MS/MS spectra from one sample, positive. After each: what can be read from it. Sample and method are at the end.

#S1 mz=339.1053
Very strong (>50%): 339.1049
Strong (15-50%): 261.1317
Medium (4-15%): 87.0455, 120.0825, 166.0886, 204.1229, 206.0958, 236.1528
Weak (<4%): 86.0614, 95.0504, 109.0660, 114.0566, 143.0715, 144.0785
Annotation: Formula: undetermined. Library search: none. Retention time: 0.6 min.

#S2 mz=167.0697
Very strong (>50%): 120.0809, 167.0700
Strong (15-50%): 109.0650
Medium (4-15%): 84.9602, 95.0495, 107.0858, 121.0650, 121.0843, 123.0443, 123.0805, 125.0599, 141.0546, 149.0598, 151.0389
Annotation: Losses from the precursor: H2O to 149.0598, C2H2O to 125.0599, CO2 to 123.0805, CH2O2 to 121.0650. Low-mass fragments fit 125.0599 C7H9O2+, 123.0443 C7H7O2+, 121.0650 C8H9O+, 109.0650 C7H9O+, 107.0858 C8H11+, 95.0495 C6H7O+. Formula: undetermined. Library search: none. Retention time: 0.7 min.

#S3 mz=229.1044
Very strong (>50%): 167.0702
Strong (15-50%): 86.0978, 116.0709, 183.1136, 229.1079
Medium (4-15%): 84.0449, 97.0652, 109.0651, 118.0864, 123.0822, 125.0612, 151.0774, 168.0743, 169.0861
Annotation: Formula: undetermined. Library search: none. Retention time: 0.8 min.

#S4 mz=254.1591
Very strong (>50%): 87.0445 [C4H7O2+], 89.0602 [C4H9O2+], 103.0393 [C4H7O3+], 133.0860, 163.0963 [C7H15O4+], 209.1018 [C8H17O6+]
Strong (15-50%): 131.0702 [C6H11O3+], 162.0912, 165.0889, 237.0772, 239.1486
Medium (4-15%): 113.9638, 187.0050, 191.0936
Annotation: C10H24NO6+; most likely C10H20O6 as [M+NH4]+. No structure assigned. Confidence 0.81. Retention time: 0.6 min.

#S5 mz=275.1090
Very strong (>50%): 275.1095 [C10H20NaO7+ precursor]
Strong (15-50%): 215.0888 [C8H16NaO5+], 259.1148
Medium (4-15%): 217.1049 [C8H18NaO5+]
Weak (<4%): 86.0969, 216.0925, 240.1223
Annotation: Ion formula probably C10H20NaO7+. Confidence 0.53. Retention time: 0.6 min.

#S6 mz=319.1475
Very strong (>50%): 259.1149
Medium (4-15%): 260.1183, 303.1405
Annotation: Ranked ion formulas (unconfirmed): C17H23N2O2S+ 0.15. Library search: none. Retention time: 0.7 min.

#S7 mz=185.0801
Very strong (>50%): 102.0917
Strong (15-50%): 81.0704 [C6H9+], 91.0547 [C7H7+], 97.0652 [C6H9O+], 98.0604, 109.0651 [C7H9O+], 121.0649 [C8H9O+], 125.0598 [C7H9O2+], 126.0914, 139.0752 [C8H11O2+], 141.0547 [C7H9O3+], 141.0908 [C8H13O2+], 153.0546 [C8H9O3+], 185.0797 [C9H13O4+ precursor]
Annotation: C9H13O4+; most likely C9H12O4 as [M+H]+. No structure assigned. Confidence 0.79. Retention time: 0.7 min.
Ranked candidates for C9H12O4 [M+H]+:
  Vanylglycol, COc1cc(C(O)CO)ccc1O: 0.15
  not listed: 0.85

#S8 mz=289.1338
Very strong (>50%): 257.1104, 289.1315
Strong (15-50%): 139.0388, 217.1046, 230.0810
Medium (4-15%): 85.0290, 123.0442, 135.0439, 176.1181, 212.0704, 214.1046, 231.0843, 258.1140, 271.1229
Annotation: Low-mass fragments fit 85.0290 C4H5O2+. Formula: undetermined. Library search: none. Retention time: 0.7 min.

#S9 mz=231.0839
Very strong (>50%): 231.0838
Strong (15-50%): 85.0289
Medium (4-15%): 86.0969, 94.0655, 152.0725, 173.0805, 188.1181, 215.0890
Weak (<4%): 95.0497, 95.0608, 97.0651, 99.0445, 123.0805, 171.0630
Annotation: Losses from the precursor: C2H4O2 to 171.0630. Low-mass fragments fit 95.0608 C5H7N2+, 95.0497 C6H7O+, 94.0655 C6H8N+. Formula: undetermined. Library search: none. Retention time: 0.7 min.

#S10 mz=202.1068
Very strong (>50%): 86.0605 [C4H8NO+], 99.0444 [C5H7O2+], 132.1019 [C6H14NO2+], 156.1382
Strong (15-50%): 86.0969 [C5H12N+], 104.0709 [C4H10NO2+], 109.0650 [C7H9O+], 125.0597 [C7H9O2+], 128.0706 [C6H10NO2+], 171.0786, 184.0965 [C9H14NO3+]
Medium (4-15%): 97.0652 [C6H9O+], 141.0909 [C8H13O2+], 167.0701 [C9H11O3+]
Annotation: Ion formula C9H16NO4+; adduct and structure open. Confidence 1.00. Retention time: 0.7 min.

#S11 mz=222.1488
Very strong (>50%): 91.0547 [C7H7+], 222.1486 [C13H20NO2+ precursor]
Strong (15-50%): 130.0863 [C6H12NO2+]
Medium (4-15%): 87.0446 [C4H7O2+], 92.0580, 136.1120 [C9H14N+], 149.0234, 206.0785
Annotation: Ion formula probably C13H20NO2+. Confidence 0.82. Retention time: 0.8 min.

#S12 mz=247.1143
Very strong (>50%): 215.0888 [C8H16NaO5+], 247.1147 [C9H20NaO6+ precursor]
Medium (4-15%): 216.0922
Annotation: Ion formula probably C9H20NaO6+. This scan alone may not settle the call. Confidence 0.68. Retention time: 0.6 min.

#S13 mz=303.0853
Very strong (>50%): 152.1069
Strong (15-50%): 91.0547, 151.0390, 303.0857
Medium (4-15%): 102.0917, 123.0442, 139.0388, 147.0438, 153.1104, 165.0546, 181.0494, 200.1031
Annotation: Ion formula probably C16H15O6+. Some main peaks are unassigned, so the spectrum may be mixed. Retention time: 0.8 min.

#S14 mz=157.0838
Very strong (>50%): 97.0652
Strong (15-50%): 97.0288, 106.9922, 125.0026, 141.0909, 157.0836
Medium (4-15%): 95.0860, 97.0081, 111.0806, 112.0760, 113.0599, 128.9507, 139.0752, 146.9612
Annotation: Ion formula probably C6H14NaO3+. The call may need more than this one scan. Retention time: 0.7 min.

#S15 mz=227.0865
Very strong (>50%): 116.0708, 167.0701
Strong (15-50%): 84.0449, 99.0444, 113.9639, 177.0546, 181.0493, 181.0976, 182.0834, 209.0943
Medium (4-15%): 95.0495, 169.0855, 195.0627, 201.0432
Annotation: Low-mass fragments fit 116.0708 C5H10NO2+, 99.0444 C5H7O2+, 95.0495 C6H7O+, 84.0449 C4H6NO+. Commonly read as 84.0449 (glutamate or glutamine fragment), though other structures fit. Formula: undetermined. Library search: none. Retention time: 0.6 min.

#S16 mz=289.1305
Very strong (>50%): 230.0810 [C13H12NO3+], 289.1294 [C14H17N4O3+ precursor]
Strong (15-50%): 123.0442 [C7H7O2+], 139.0389 [C7H7O3+], 257.1106
Medium (4-15%): 135.0440 [C8H7O2+], 151.0390 [C8H7O3+], 163.0390 [C9H7O3+], 176.1182 [C10H14N3+], 212.0705 [C13H10NO2+], 214.1049 [C8H14N4O3+•], 231.0846, 258.1139, 271.1183 [C14H15N4O2+]
Annotation: C14H17N4O3+; most likely C14H16N4O3 as [M+H]+. No structure assigned. Confidence 0.76. Retention time: 0.8 min.

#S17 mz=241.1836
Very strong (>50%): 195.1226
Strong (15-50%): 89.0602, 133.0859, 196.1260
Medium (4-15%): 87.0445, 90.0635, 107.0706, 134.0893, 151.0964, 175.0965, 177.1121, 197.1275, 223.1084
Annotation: [M+NH4]+ of C10H22O5, probably 3,6,9,12-Tetraoxatetradecan-1-ol, CCOCCOCCOCCOCCO. Class: Organooxygen compounds. The selected precursor is its M+1 isotope peak. Confidence 0.72. Retention time: 0.6 min.

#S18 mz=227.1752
Very strong (>50%): 227.1751 [C12H23N2O2+ precursor]
Strong (15-50%): 96.0812 [C6H10N+], 167.0700, 209.1647 [C12H21N2O+]
Medium (4-15%): 114.0915 [C6H12NO+]
Weak (<4%): 79.0548 [C6H7+], 84.0449 [C4H6NO+], 113.1074 [C6H13N2+], 116.0709 [C5H10NO2+], 169.0855, 183.1135 [C9H15N2O2+], 187.0052, 209.0783, 210.1681
Annotation: Ion formula C12H23N2O2+; adduct and structure open. This scan alone may not settle the call. Confidence 0.91. Retention time: 0.8 min.

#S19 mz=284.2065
Very strong (>50%): 89.0602 [C4H9O2+], 133.0859, 239.1486 [C10H23O6+]
Medium (4-15%): 134.0892, 151.0964 [C6H15O4+], 177.1119, 240.1520
Annotation: Tentatively 3,6,9,12,15-Pentaoxaheptadecan-1-ol, CCOCCOCCOCCOCCOCCO (C12H26O6, [M+NH4]+). Class: Organooxygen compounds. Confidence 0.55. Retention time: 0.7 min.
Ranked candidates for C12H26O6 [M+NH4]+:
  3,6,9,12,15-Pentaoxaheptadecan-1-ol, CCOCCOCCOCCOCCOCCO: 0.55
  not listed: 0.45

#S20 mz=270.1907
Very strong (>50%): 87.0445 [C4H7O2+], 103.0393 [C4H7O3+], 175.0964 [C8H15O4+]
Strong (15-50%): 89.0602 [C4H9O2+], 131.0703 [C6H11O3+], 133.0858, 207.1223 [C9H19O5+], 253.1279
Medium (4-15%): 121.0861 [C5H13O3+], 176.0998, 193.1070 [C8H17O5+], 231.0315, 235.1210, 247.0267
Annotation: C11H28NO6+; most likely C11H24O6 as [M+NH4]+. No structure assigned. Confidence 0.79. Retention time: 0.7 min.

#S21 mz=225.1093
Very strong (>50%): 225.1092 [C10H18NaO4+ precursor]
Strong (15-50%): 87.0445 [C4H7O2+], 91.0546 [C7H7+], 103.0393 [C4H7O3+], 116.0708, 163.0964 [C7H15O4+], 167.0701, 181.0492
Medium (4-15%): 84.0449, 89.0602 [C4H9O2+], 95.0496 [C6H7O+], 179.0698, 181.0984, 209.1064
Annotation: C10H18NaO4+; most likely C10H18O4 as [M+Na]+. No structure assigned. Confidence 0.74. Retention time: 0.7 min.

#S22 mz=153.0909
Very strong (>50%): 95.0496 [C6H7O+]
Strong (15-50%): 97.0652 [C6H9O+], 109.0651 [C7H9O+], 111.0443 [C6H7O2+], 111.0807 [C7H11O+], 113.9639, 131.9742
Medium (4-15%): 79.0548 [C6H7+], 81.0704 [C6H9+], 93.0703 [C7H9+], 99.0444 [C5H7O2+], 107.0494 [C7H7O+], 125.0598 [C7H9O2+], 153.0909 [C9H13O2+ precursor]
Annotation: C9H13O2+; most likely C9H12O2 as [M+H]+. No structure assigned. Confidence 0.70. Retention time: 0.6 min.

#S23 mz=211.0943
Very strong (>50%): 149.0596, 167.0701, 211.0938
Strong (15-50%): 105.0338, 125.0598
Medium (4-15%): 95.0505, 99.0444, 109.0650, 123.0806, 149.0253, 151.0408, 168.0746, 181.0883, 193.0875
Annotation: Ion formula probably C9H16NaO4+. This scan alone may not settle the call. Retention time: 0.7 min.

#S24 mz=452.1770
Very strong (>50%): 139.0389 [C7H7O3+], 271.1185 [C13H19O6+]
Strong (15-50%): 85.0289 [C4H5O2+], 97.0288 [C5H5O2+], 109.0287 [C6H5O2+], 115.0392 [C5H7O3+], 123.0441 [C7H7O2+], 133.0495 [C5H9O4+], 141.0545 [C7H9O3+], 165.0566 [C12H7N+•], 272.1221, 291.0864 [C15H15O6+]
Medium (4-15%): 87.0444 [C4H7O2+], 145.0512
Annotation: Ion formula probably C18H30NO12+. Confidence 0.87. Retention time: 0.6 min.

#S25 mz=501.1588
Very strong (>50%): 501.1575 [C20H30NaO13+ precursor]
Strong (15-50%): 317.0840 [C11H18NaO9+]
Medium (4-15%): 137.0596 [C8H9O2+], 206.0551 [C9H11NaO4+•]
Weak (<4%): 207.0653 [C11H11O4+], 229.0700 [C10H13O6+], 318.0930, 341.0887 [C15H17O9+], 369.1150 [C15H22NaO9+]
Annotation: [M+Na]+ of C20H30O13; a weak lead is COc1cc(OC)c(OC2OC(COC3OCC(O)(CO)C3O)C(O)C(O)C2O)c(OC)c1 or something close to it. Class: Organooxygen compounds. Confidence 0.51. Retention time: 0.7 min.

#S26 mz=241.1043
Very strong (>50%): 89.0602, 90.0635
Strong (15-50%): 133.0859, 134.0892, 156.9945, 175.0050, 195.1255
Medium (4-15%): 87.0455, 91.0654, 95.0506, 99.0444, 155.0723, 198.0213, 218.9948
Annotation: Low-mass fragments fit 99.0444 C5H7O2+, 89.0602 C4H9O2+. Commonly read as 89.0602 (polyethylene glycol unit), though other structures fit. Formula: undetermined. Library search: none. Retention time: 0.8 min.

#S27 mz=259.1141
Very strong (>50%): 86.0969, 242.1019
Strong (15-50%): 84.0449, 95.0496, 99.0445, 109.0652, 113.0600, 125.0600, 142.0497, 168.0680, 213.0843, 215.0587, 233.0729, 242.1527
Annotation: Low-mass fragments fit 109.0652 C7H9O+, 95.0496 C6H7O+. Formula: undetermined. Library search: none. Retention time: 0.6 min.

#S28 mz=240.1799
Very strong (>50%): 89.0602 [C4H9O2+]
Strong (15-50%): 90.0635, 133.0859
Medium (4-15%): 134.0892, 177.1121 [C8H17O4+], 195.1226 [C8H19O5+]
Annotation: [M+NH4]+ of C10H22O5, probably 3,6,9,12-Tetraoxatetradecan-1-ol, CCOCCOCCOCCOCCO. Class: Organooxygen compounds. Confidence 0.74. Retention time: 0.8 min.
Ranked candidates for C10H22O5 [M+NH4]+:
  3,6,9,12-Tetraoxatetradecan-1-ol, CCOCCOCCOCCOCCO: 0.74
  not listed: 0.26

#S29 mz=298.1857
Very strong (>50%): 87.0445 [C4H7O2+], 103.0393 [C4H7O3+], 253.1278 [C10H21O7+]
Strong (15-50%): 89.0602 [C4H9O2+], 121.0861 [C5H13O3+], 131.0703 [C6H11O3+], 133.0859, 207.1226 [C9H19O5+], 219.1224 [C10H19O5+], 235.1174 [C10H19O6+]
Medium (4-15%): 147.0670, 237.1334 [C10H21O6+], 254.1311, 298.1895 [C12H28NO7+ precursor]
Annotation: Ion formula probably C12H28NO7+. Confidence 0.59. Retention time: 0.7 min.

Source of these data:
Listed for the study as a whole: Homo sapiens, environmental samples
Mass spectrometer: Orbitrap (Q-Exactive)
Study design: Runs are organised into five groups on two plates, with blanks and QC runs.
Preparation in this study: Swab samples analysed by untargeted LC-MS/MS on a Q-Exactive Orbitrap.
Material: swab
